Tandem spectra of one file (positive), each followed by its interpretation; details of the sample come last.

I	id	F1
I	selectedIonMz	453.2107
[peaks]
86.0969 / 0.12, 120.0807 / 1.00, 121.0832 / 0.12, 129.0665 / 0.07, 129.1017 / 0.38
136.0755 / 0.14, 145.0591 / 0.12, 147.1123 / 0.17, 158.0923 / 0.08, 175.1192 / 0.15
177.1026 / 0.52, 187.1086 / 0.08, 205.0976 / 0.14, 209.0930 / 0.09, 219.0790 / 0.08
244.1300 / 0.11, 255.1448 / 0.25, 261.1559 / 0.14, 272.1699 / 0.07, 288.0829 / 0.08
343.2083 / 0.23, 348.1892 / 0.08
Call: Low-mass fragments fit 145.0591 C5H9N2O3+, 86.0969 C5H12N+. No formula scored well. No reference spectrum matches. Elutes at 2.4 min.

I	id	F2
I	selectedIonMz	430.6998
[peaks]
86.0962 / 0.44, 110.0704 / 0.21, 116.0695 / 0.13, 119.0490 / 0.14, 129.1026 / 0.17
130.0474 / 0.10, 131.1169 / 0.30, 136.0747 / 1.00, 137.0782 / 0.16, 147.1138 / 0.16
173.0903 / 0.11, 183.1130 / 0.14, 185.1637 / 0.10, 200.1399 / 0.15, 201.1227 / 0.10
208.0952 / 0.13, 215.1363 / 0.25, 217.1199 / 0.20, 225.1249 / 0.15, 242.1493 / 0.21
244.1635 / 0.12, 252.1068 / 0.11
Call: Low-mass fragments fit 116.0695 C5H10NO2+, 86.0962 C5H12N+. No formula scored well. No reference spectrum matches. Elutes at 2.4 min.

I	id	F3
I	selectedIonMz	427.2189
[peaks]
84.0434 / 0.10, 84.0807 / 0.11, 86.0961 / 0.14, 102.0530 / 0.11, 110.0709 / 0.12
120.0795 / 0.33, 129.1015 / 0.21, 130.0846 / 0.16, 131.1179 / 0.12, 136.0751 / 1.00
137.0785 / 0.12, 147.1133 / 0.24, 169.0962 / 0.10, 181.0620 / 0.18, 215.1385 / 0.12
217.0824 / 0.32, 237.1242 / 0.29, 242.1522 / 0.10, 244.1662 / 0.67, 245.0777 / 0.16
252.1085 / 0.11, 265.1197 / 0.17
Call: Ion formula probably C19H31N4O7+. The call may need more than this one scan. Elutes at 2.4 min.
Peak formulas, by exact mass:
  252.1085 = C9H18NO7+ (C10H13N3 lost)
  245.0777 = C9H13N2O6+ (C10H18N2O lost)
  244.1662 = C11H22N3O3+ (C8H9NO4 lost)
  217.0824 = C8H13N2O5+
  215.1385 = C10H19N2O3+
  181.0620 = C8H9N2O3+
  169.0962 = C8H13N2O2+
  147.1133 = C6H15N2O2+
  136.0751 = C8H10NO+
  131.1179 = C6H15N2O+
  110.0709 = C5H8N3+
  86.0961 = C5H12N+
  84.0807 = C5H10N+
  84.0434 = C4H6NO+

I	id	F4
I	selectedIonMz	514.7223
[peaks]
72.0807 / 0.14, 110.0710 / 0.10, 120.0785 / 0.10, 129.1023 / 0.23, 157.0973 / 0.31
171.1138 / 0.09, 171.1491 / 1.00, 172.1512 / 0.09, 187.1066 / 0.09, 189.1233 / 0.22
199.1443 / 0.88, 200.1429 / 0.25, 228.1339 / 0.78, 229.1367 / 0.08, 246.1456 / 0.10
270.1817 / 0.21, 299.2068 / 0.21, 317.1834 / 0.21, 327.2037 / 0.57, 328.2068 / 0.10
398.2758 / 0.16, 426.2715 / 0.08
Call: Low-mass fragments fit 72.0807 C4H10N+. No formula scored well. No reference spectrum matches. Elutes at 2.4 min.

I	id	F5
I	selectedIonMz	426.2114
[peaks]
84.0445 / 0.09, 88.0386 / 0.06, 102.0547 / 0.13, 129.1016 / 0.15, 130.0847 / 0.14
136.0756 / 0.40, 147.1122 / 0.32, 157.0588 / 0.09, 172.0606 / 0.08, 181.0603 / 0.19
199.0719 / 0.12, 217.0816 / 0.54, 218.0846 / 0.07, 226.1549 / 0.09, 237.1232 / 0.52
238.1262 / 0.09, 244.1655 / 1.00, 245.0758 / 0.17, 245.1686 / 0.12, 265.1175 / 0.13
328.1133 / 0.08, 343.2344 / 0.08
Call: Low-mass fragments fit 102.0547 C4H8NO2+, 88.0386 C3H6NO2+. No formula scored well. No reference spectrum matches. Elutes at 2.5 min.

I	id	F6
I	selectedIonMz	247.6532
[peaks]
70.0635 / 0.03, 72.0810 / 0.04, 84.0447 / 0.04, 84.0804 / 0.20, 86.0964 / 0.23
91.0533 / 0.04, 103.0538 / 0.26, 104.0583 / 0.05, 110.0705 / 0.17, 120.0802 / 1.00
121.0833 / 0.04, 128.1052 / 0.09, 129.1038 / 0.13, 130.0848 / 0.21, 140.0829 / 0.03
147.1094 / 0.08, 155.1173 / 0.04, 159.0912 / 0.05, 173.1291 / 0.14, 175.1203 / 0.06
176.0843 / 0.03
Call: No formula scored well. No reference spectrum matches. Elutes at 2.5 min.

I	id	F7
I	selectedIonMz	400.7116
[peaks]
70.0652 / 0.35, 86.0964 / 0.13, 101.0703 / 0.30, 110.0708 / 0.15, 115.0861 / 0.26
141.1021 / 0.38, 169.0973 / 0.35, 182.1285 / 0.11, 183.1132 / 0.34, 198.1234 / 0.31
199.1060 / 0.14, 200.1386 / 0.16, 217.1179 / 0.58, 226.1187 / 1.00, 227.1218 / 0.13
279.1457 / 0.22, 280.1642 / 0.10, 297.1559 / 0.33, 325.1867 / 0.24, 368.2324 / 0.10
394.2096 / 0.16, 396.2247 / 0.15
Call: Low-mass fragments fit 115.0861 C5H11N2O+, 101.0703 C4H9N2O+, 86.0964 C5H12N+, 70.0652 C4H8N+. No formula scored well. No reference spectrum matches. Elutes at 2.5 min.

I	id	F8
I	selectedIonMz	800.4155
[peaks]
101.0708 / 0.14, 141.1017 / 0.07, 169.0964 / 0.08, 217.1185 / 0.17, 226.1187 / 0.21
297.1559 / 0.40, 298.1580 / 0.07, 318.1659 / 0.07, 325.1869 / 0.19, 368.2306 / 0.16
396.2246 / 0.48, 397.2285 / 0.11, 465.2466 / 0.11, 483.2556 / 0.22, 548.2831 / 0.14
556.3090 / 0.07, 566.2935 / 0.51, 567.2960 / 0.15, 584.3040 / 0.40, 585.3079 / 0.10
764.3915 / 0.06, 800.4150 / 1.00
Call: Ion formula probably C34H58N9O13+. Elutes at 2.5 min.
Peak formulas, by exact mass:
  800.4150 = C34H58N9O13+ precursor
  764.3915 = C34H54N9O11+ (2 H2O lost)
  226.1187 = C10H16N3O3+
  169.0964 = C8H13N2O2+
  141.1017 = C7H13N2O+
  101.0708 = C4H9N2O+

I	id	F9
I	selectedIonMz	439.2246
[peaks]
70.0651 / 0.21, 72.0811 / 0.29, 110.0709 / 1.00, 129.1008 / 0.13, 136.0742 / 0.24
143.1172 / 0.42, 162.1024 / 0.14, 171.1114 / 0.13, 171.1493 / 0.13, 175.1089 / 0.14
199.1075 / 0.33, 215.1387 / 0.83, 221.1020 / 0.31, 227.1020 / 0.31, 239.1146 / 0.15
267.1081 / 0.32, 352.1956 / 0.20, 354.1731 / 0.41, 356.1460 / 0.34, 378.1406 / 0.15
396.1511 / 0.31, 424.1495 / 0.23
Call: Low-mass fragments fit 72.0811 C4H10N+, 70.0651 C4H8N+. Tentative formulas, best first: C25H31N2O5+ (score 0.19, explains 87%). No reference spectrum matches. Elutes at 2.5 min.

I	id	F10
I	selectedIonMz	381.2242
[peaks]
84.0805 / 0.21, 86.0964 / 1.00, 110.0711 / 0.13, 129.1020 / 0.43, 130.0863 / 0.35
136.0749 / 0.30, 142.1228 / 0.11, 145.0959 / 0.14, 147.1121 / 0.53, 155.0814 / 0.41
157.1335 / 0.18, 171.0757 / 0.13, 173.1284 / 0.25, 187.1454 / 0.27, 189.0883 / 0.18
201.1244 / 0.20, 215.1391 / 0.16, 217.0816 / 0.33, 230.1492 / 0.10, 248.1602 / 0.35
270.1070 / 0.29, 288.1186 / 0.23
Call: Low-mass fragments fit 86.0964 C5H12N+, 84.0805 C5H10N+. Tentative formulas, best first: C16H33N2O8+ (score 0.10, explains 95%). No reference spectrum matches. Elutes at 2.6 min.

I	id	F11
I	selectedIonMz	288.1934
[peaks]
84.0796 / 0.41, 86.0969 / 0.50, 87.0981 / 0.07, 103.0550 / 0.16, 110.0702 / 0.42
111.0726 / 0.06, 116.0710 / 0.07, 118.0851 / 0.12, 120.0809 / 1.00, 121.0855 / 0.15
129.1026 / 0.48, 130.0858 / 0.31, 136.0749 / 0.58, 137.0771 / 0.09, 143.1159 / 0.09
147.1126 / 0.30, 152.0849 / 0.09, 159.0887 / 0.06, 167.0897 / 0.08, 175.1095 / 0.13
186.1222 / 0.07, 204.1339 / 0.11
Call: Ion C13H26N3O4+, likely [M+H]+ of C13H25N3O4; structure open. This scan alone may not settle the call. Elutes at 2.6 min.
Peak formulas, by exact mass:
  204.1339 = C8H18N3O3+ (C5H8O lost)
  186.1222 = C8H16N3O2+ (C5H10O2 lost)
  147.1126 = C6H15N2O2+ (C7H11NO2 lost)
  143.1159 = C7H15N2O+ (C6H11NO3 lost)
  136.0749 = C8H10NO+ (C5H16N2O3 lost)
  130.0858 = C6H12NO2+ (C7H14N2O2 lost)
  118.0851 = C5H12NO2+ (C8H14N2O2 lost)
  116.0710 = C5H10NO2+ (C8H16N2O2 lost)
  110.0702 = C5H8N3+ (C8H18O4 lost)
  103.0550 = C8H7+ (C5H19N3O4 lost)
  86.0969 = C5H12N+
  84.0796 = C5H10N+
Possible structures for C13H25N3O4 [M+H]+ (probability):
  0.06 Gly-Ile-Val, CCC(C)C(NC(=O)CN)C(=O)NC(C(=O)O)C(C)C
  0.05 Gly-Val-Ile, CCC(C)C(NC(=O)C(NC(=O)CN)C(C)C)C(=O)O
  0.89 something else

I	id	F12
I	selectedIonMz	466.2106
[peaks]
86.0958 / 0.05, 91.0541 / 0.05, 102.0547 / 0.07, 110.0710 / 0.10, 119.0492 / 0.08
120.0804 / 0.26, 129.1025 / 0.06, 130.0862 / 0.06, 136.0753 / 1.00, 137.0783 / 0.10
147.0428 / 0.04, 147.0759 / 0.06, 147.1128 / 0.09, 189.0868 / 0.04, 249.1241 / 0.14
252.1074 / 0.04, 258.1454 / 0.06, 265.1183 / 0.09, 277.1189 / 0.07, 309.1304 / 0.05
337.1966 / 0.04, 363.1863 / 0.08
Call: Tentative formulas, best first: C24H33KN3O4+ (score 0.67, explains 100%). The first would be C24H33N3O4 as [M+K]+. If C24H33KN3O4+: fragment formulas: 363.1863 C21H28KN2O+, 189.0868 C7H13N2O4+, 147.1128 C6H15N2O2+, 147.0759 C5H11N2O3+, 136.0753 C8H10NO+, 130.0862 C6H12NO2+, 119.0492 C8H7O+, 110.0710 C5H8N3+, 102.0547 C4H8NO2+, 91.0541 C7H7+, 86.0958 C5H12N+. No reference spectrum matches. Elutes at 2.6 min.

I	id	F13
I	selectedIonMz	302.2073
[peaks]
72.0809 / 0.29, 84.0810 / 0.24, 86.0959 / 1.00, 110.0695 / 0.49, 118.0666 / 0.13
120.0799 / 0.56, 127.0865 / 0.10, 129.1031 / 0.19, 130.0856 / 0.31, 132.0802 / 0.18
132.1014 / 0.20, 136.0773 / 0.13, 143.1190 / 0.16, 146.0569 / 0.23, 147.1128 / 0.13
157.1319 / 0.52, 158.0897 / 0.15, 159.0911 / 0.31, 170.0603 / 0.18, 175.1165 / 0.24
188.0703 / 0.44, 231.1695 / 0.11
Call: Ion C14H28N3O4+, likely [M+H]+ of C14H27N3O4; structure open. This scan alone may not settle the call. Elutes at 2.6 min.
Peak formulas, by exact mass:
  231.1695 = C11H23N2O3+ (C3H5NO lost)
  159.0911 = C10H11N2+ (C4H17NO4 lost)
  157.1319 = C8H17N2O+ (C6H11NO3 lost)
  147.1128 = C6H15N2O2+ (C8H13NO2 lost)
  146.0569 = C4H8N3O3+ (C10H20O lost)
  143.1190 = C7H15N2O+ (C7H13NO3 lost)
  136.0773 = C8H10NO+ (C6H18N2O3 lost)
  132.1014 = C6H14NO2+ (C8H14N2O2 lost)
  132.0802 = C9H10N+ (C5H18N2O4 lost)
  130.0856 = C6H12NO2+ (C8H16N2O2 lost)
  127.0865 = C6H11N2O+ (C8H17NO3 lost)
  118.0666 = C8H8N+ (C6H20N2O4 lost)
  110.0695 = C5H8N3+ (C9H20O4 lost)
  86.0959 = C5H12N+
  84.0810 = C5H10N+
  72.0809 = C4H10N+
Possible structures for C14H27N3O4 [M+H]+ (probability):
  0.11 Ala-Leu-Val, CC(C)CC(NC(=O)C(C)N)C(=O)NC(C(=O)O)C(C)C
  0.10 Ala-Ile-Val, CCC(C)C(NC(=O)C(C)N)C(=O)NC(C(=O)O)C(C)C
  0.03 Leu-Ala-Val, CC(C)CC(N)C(=O)NC(C)C(=O)NC(C(=O)O)C(C)C
  0.76 something else

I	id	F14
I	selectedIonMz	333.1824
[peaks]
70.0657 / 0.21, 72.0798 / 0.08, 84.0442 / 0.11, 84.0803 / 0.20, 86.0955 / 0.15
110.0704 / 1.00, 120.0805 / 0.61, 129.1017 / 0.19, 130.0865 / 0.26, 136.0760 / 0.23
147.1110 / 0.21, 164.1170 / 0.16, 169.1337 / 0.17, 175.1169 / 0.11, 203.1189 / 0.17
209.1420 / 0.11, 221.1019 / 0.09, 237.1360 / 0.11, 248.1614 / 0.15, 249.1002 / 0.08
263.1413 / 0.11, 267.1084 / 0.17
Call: Ion formula probably C16H26N2NaO4+. This ion alone may not settle the call. Elutes at 2.6 min.
Peak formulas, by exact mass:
  263.1413 = C14H19N2O3+ (C2H7NaO lost)
  203.1189 = C12H15N2O+ (C4H11NaO3 lost)
  169.1337 = C9H17N2O+ (C7H9NaO3 lost)
  147.1110 = C6H15N2O2+ (C10H11NaO2 lost)
  136.0760 = C8H10NO+ (C8H16NNaO3 lost)
  130.0865 = C6H12NO2+
  86.0955 = C5H12N+
  84.0803 = C5H10N+
  84.0442 = C4H6NO+
  72.0798 = C4H10N+
  70.0657 = C4H8N+

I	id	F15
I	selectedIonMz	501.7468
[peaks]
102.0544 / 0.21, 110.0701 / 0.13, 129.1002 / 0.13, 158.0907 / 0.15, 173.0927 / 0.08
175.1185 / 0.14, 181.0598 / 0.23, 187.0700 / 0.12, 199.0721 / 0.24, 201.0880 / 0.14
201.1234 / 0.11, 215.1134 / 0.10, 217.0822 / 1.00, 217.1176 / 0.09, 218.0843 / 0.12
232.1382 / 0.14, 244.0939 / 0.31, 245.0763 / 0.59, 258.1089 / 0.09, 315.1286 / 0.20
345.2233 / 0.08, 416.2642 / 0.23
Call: Low-mass fragments fit 102.0544 C4H8NO2+. No formula scored well. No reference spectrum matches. Elutes at 2.6 min.

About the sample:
Organism: Mus musculus
Mass spectrometer: impact
Preparation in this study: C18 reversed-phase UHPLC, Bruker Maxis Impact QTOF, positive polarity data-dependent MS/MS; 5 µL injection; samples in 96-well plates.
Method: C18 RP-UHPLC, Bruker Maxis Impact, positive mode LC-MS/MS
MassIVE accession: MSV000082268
